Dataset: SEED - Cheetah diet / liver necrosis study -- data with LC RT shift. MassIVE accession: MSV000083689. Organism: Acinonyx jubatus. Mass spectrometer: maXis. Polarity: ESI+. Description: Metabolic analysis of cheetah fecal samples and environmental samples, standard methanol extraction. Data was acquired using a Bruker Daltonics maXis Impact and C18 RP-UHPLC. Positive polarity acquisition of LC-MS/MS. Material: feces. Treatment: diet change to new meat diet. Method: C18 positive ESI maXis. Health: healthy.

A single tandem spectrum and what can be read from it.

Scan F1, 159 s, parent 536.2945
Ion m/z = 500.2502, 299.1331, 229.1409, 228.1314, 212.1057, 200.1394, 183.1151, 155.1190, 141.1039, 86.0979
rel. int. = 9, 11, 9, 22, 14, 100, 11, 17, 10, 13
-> Low-mass fragments fit 155.1190 C8H15N2O+.
